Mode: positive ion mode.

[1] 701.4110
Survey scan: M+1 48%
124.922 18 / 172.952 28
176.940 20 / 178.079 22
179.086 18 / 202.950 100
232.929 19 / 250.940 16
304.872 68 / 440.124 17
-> The ion is C42H63KO4P+. This ion alone may not settle the call. Much of the strong signal is not assigned to this ion. tR 16.7 min. Energy setting: 55.

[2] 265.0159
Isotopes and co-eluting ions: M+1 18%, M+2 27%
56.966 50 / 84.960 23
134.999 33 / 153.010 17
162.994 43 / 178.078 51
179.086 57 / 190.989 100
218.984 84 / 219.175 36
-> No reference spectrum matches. No formula scored well. tR 16.7 min. Energy setting: 55.

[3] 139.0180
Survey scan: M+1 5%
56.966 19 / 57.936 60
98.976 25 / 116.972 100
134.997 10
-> Likely inorganic or metal-containing ion. Estimated probability 0.80. tR 16.7 min. Energy setting: 55.

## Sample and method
Species: Bacteroides fragilis
Acquired on: Thermo Q-Exactive HF
Preparation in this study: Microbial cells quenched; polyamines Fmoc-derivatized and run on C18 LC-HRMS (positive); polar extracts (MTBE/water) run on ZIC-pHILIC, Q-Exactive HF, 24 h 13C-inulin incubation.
Run details: material: microbial cells; time: 24 h; method: Fmoc-derivatization-LC-HRMS; treatment: 13C-labelled inulin tracer; strain: ATCC 25285
Project: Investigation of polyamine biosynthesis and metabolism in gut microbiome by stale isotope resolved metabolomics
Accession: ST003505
